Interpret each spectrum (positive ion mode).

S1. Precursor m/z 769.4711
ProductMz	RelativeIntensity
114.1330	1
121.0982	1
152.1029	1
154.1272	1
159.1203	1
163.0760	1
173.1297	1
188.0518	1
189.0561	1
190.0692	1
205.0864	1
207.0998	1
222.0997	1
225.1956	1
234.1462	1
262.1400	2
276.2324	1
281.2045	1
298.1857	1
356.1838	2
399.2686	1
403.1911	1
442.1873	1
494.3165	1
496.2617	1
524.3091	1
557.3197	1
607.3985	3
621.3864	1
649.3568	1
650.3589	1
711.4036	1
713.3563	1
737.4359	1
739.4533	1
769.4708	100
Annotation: Ion C40H66N4NaO9+, likely [M+Na]+ of C40H66N4O9; structure open. Likely class: Peptidomimetics. Another ion of the same compound would help confirm this. tR 3.4 min.
Peak formulas, by exact mass: 152.1029 C4H14N3O3+ | 163.0760 C10H11O2+ | 190.0692 C5H13NNaO5+ | 205.0864 C12H13O3+ | 207.0998 C10H16NaO3+ | 222.0997 C12H13N3Na+ | 225.1956 C13H25N2O+ | 276.2324 C18H30NO+ | 298.1857 C12H28NO7+ | 442.1873 C24H28NO7+ | 494.3165 C24H45N3NaO6+ | 711.4036 C37H58N3NaO9+• | 769.4708 precursor

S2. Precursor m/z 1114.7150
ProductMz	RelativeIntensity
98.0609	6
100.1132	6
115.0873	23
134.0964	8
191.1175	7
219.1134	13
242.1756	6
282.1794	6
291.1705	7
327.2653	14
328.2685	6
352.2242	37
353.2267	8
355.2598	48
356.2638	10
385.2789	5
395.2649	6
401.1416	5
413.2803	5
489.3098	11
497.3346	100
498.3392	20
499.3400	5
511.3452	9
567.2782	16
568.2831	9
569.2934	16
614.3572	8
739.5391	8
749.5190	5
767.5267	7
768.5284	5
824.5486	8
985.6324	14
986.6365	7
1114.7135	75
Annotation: Small ions: 134.0964 C9H12N+, 115.0873 C5H11N2O+, 98.0609 C5H8NO+. tR 3.4 min.

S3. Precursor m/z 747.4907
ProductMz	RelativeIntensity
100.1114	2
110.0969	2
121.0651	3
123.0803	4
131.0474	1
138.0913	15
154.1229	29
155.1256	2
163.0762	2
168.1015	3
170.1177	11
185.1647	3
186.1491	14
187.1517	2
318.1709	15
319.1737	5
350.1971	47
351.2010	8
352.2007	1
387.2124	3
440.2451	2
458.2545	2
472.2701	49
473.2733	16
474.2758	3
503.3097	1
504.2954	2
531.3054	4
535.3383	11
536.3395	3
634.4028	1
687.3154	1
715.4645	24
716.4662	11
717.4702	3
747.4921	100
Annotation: Ion C40H67N4O9+, likely [M+H]+ of C40H66N4O9; structure open. Likely class: Peptidomimetics. tR 3.3 min.
Peak formulas, by exact mass: 100.1114 C6H14N+ | 121.0651 C8H9O+ | 123.0803 C8H11O+ | 138.0913 C8H12NO+ | 154.1229 C9H16NO+ | 168.1015 C9H14NO2+ | 170.1177 C9H16NO2+ | 185.1647 C10H21N2O+ | 186.1491 C10H20NO2+ | 318.1709 C18H24NO4+ | 350.1971 C19H28NO5+ | 440.2451 C26H34NO5+ | 472.2701 C27H38NO6+ | 504.2954 C28H42NO7+ | 535.3383 C29H47N2O7+ | 715.4645 C39H63N4O8+ | 747.4921 precursor

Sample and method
Source: Cyanobacteria
Acquired on: maXis
Study: Cyanobacteria Plate 32 33 34
